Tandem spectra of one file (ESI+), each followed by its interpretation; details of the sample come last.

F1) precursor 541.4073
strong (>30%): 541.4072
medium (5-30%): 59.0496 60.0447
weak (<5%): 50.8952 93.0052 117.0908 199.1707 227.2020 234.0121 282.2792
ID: Small ions: 60.0447 C2H6NO+, 59.0496 C3H7O+. Eluted at 545 s.

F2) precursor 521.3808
strong (>30%): 461.3588 [C27H50NaO4+ (C2H4O2 lost)] 521.3801 [C29H54NaO6+ (precursor)]
medium (5-30%): 89.0599 133.0860
weak (<5%): 55.0853 58.0542 79.0946 80.8975 210.2347
ID: C29H54NaO6+; most likely C29H54O6 as [M+Na]+. No structure assigned. A better scan would help confirm this. Eluted at 545 s.

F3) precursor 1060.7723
strong (>30%): 227.2009 [C14H27O2+]
medium (5-30%): 199.1694 [C12H23O2+] 255.2319 [C16H31O2+]
weak (<5%): 57.0704 89.0598 95.0856 228.2041
ID: C54H110NO18+; most likely C54H106O18 as [M+NH4]+. No structure assigned. Eluted at 549 s.
Chance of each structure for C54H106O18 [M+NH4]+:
- CCCCCCCCCCCC(=O)OCCOCCOCCOCCOCCOCCOCCOCCOCCOCCOCCOCCOCCOCCOCCOC(=O)CCCCCCCCCCC (in silico) (0.12)
- CCCCCCCCCCCCCC(=O)OCCOCCOCCOCCOCCOCCOCCOCCOCCOCCOCCOCCOCCOCCOCCOC(=O)CCCCCCCCC (in silico) (0.05)
- other (0.83)

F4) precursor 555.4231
strong (>30%): 555.4234 [C30H60NaO7+ (precursor)]
medium (5-30%): 59.0496 [C3H7O+]
weak (<5%): 80.0951 86.0391 117.0912 [C6H13O2+] 192.1068 192.7994 227.9980 347.8199
ID: C30H60NaO7+; most likely C30H60O7 as [M+Na]+. No structure assigned. Another ion of the same compound would help confirm this. Eluted at 551 s.

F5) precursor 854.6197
strong (>30%): 227.2008 [C14H27O2+]
medium (5-30%): 59.0497 [C3H7O+] 171.1380 [C10H19O2+] 199.1694 [C12H23O2+] 255.2319 [C16H31O2+] 283.2631 [C18H35O2+] 285.2055 [C16H29O4+]
weak (<5%): 95.0856 228.2043
ID: Ion formula probably C44H88NO14+. Eluted at 554 s.

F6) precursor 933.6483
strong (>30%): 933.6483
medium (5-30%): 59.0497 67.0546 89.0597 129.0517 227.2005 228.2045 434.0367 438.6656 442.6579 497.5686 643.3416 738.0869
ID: Ion formula probably C48H94NaO15+. A better scan would help confirm this. Eluted at 555 s.

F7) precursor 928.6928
strong (>30%): 227.2008 [C14H27O2+]
medium (5-30%): 171.1380 [C10H19O2+] 199.1692 [C12H23O2+] 228.2040 255.2318 [C16H31O2+]
weak (<5%): 57.0703 95.0855 283.2628 [C18H35O2+]
ID: Tentatively CCCCCCCCCCCC(=O)OCCOCCOCCOCCOCCOCCOCCOCCOCCOCCOCCOCCOC(=O)CCCCCCCCCCC or a related isomer (C48H94O15, [M+NH4]+). Eluted at 555 s.
Chance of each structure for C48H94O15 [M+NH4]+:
- CCCCCCCCCCCC(=O)OCCOCCOCCOCCOCCOCCOCCOCCOCCOCCOCCOCCOC(=O)CCCCCCCCCCC (0.54)
- CCCCCCCCCCCCCC(=O)OCCOCCOCCOCCOCCOCCOCCOCCOCCOCCOCCOCCOC(=O)CCCCCCCCC (in silico) (0.05)
- other (0.41)

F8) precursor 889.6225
strong (>30%): 889.6246 [C46H90NaO14+ (precursor)]
medium (5-30%): 227.2007 [C14H27O2+]
weak (<5%): 96.0720 211.8721 281.8512
ID: Tentatively CCCCCCCCCCCC(=O)OCCOCCOCCOCCOCCOCCOCCOCCOCCOCCOCCOC(=O)CCCCCCCCCCC or a related isomer (C46H90O14, [M+Na]+). A better scan would help confirm this. Eluted at 557 s.
Chance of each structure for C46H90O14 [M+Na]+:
- CCCCCCCCCCCC(=O)OCCOCCOCCOCCOCCOCCOCCOCCOCCOCCOCCOC(=O)CCCCCCCCCCC (0.51)
- other (0.49)

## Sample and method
Organism: Homo sapiens
Mass spectrometer: Q Exactive
Study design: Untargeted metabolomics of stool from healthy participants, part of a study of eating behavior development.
Method: C18 RP-UHPLC, Q Exactive, positive mode
Extract: ethanol-water (9:1)
Material: stool
Clinical group: healthy
Title: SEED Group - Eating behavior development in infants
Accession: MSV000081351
